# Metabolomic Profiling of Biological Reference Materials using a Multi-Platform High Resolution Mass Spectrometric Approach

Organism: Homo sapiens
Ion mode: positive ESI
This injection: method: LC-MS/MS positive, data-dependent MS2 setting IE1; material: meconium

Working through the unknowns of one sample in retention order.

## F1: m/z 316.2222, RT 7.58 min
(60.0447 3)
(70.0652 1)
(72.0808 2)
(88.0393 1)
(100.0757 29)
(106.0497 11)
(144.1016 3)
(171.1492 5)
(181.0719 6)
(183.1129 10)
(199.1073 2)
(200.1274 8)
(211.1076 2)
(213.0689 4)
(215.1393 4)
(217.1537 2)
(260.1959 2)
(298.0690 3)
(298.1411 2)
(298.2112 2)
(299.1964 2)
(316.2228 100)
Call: C15H30N3O4+; most likely C15H29N3O4 as [M+H]+. No structure assigned. This scan alone may not settle the call.
Peaks:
316.2228: precursor
299.1964: C15H27N2O4+ (NH3 lost)
260.1959: C12H26N3O3+ (C3H4O lost)
217.1537: C10H21N2O3+ (C5H9NO lost)
215.1393: C10H19N2O3+
200.1274: C10H18NO3+
199.1073: C9H15N2O3+
183.1129: C9H15N2O2+
171.1492: C9H19N2O+
144.1016: C7H14NO2+
106.0497: C3H8NO3+
100.0757: C5H10NO+
88.0393: C3H6NO2+
72.0808: C4H10N+
70.0652: C4H8N+
60.0447: C2H6NO+

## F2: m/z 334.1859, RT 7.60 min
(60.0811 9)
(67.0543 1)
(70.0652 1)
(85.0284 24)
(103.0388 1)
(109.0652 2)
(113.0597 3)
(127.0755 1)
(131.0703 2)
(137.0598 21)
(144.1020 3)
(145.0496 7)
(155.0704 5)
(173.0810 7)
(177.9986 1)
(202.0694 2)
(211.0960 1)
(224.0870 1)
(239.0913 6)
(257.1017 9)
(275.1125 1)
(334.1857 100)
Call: A weak lead: CAR 8:1;O3, C15H27NO7, [M+H]+.
Peaks:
334.1857: precursor
257.1017: C12H17O6+ (C3H11NO lost)
239.0913: C12H15O5+ (C3H13NO2 lost)
173.0810: C8H13O4+
155.0704: C8H11O3+
145.0496: C6H9O4+
144.1020: C7H14NO2+
137.0598: C8H9O2+
131.0703: C6H11O3+
113.0597: C6H9O2+
109.0652: C7H9O+
85.0284: C4H5O2+
60.0811: C3H10N+

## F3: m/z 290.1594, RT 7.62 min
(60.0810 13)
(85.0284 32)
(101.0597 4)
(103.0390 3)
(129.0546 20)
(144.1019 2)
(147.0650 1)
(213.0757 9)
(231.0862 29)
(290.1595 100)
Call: Likely the lipid CAR 6:1;O2 (C13H23NO6, [M+H]+).
Peaks:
290.1595: precursor
231.0862: C10H15O6+ (C3H9N lost)
213.0757: C10H13O5+ (C3H11NO lost)
144.1019: C7H14NO2+
129.0546: C6H9O3+
103.0390: C4H7O3+
101.0597: C5H9O2+
85.0284: C4H5O2+
60.0810: C3H10N+

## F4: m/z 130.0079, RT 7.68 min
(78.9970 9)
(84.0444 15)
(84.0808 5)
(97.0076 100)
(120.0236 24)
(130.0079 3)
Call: Probably not a sample metabolite as such: aluminium adduct ion, AlC3H5NO3+.

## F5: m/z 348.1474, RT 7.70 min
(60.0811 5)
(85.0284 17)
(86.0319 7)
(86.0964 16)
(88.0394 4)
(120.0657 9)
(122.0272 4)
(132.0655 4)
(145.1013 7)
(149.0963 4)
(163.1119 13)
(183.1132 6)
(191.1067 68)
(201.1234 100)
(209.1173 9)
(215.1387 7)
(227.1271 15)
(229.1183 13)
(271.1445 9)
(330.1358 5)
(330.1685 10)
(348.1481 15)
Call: C15H26NO6S+; most likely C15H25NO6S as [M+H]+. No structure assigned. This scan alone may not settle the call.
Peaks:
348.1481: precursor
330.1358: C15H24NO5S+ (H2O lost)
227.1271: C12H19O4+
209.1173: C12H17O3+
191.1067: C12H15O2+
163.1119: C11H15O+
149.0963: C10H13O+
145.1013: C11H13+
132.0655: C5H10NO3+
122.0272: C3H8NO2S+
120.0657: C4H10NO3+
88.0394: C3H6NO2+
86.0964: C5H12N+
85.0284: C4H5O2+
60.0811: C3H10N+

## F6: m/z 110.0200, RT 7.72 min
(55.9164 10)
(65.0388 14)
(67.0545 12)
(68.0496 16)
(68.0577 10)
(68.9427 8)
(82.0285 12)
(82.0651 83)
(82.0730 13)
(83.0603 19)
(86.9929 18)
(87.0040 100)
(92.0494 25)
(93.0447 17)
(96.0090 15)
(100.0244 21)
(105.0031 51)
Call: Probably not a sample metabolite as such: magnesium adduct ion, MgC2H4N3O+. This scan alone may not settle the call.

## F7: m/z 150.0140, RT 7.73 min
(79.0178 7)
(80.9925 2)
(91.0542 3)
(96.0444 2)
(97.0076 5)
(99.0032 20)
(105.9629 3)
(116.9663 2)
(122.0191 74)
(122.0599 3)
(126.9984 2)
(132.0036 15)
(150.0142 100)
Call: Precursor loses H2O to 132.0036, CO to 122.0191. By mass alone: 79.0178 C5H3O+. No confident formula. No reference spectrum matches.

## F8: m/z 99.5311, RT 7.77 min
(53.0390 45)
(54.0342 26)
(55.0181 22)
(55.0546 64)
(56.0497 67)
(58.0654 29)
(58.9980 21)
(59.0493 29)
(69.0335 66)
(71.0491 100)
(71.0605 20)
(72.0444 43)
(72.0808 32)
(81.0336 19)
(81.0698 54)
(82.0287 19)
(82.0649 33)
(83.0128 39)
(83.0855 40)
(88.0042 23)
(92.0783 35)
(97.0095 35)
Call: No confident formula. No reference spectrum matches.
